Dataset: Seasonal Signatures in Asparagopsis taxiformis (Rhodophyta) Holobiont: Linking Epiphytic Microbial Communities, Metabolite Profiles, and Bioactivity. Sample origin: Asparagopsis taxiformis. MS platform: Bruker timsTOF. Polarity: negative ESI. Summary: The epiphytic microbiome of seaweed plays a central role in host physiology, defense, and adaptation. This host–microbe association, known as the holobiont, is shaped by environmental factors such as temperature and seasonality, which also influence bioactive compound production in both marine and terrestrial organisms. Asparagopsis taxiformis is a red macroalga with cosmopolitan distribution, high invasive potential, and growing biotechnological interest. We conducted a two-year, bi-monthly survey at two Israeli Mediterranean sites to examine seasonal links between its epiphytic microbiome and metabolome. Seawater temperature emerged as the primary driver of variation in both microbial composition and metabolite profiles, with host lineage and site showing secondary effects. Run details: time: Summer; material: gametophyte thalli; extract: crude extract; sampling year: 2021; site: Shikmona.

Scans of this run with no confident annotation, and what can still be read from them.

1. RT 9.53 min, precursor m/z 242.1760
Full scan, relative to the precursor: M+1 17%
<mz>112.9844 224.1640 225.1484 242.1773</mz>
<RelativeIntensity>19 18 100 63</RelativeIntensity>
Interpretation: The ion is C13H24NO3-. A better scan would help confirm this.

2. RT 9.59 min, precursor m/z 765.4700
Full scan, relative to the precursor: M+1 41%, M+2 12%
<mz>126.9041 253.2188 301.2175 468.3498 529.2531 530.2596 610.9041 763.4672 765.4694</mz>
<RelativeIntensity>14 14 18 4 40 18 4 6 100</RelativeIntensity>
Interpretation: Best ion formula, uncertain: C42H70O10P-. A better scan would help confirm this.

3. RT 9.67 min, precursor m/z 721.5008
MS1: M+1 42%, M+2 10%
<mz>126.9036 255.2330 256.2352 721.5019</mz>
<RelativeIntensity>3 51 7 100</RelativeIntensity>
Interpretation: Candidate ion formulas, none certain: C40H69N2O9- 0.16. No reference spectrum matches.

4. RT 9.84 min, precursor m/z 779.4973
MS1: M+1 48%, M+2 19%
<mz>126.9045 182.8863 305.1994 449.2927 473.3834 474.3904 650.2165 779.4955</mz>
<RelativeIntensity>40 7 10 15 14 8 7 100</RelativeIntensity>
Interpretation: Best ion formula, uncertain: C40H75O12S-. A better scan would help confirm this.

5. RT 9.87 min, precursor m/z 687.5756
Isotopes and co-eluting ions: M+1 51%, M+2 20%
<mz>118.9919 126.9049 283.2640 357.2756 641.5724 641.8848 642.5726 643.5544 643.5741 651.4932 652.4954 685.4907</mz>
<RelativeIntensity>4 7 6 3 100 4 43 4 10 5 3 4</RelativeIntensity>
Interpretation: Reads as inorganic or metal-containing ion.

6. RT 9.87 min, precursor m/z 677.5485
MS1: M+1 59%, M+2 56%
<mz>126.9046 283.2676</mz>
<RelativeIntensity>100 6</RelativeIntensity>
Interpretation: Reads as inorganic or metal-containing ion. A better scan would help confirm this.

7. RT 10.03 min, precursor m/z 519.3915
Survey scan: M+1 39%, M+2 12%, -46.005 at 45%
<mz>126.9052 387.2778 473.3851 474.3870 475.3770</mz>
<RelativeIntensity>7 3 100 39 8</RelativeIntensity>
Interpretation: The ion is C28H55O8-. A better scan would help confirm this.
Peak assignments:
  473.3851 C27H53O6- loss of CH2O2

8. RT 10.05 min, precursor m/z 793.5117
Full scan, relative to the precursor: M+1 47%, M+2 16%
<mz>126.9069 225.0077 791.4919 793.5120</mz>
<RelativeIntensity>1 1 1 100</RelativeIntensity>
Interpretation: Best ion formula, uncertain: C41H77O12S-. A better scan would help confirm this.
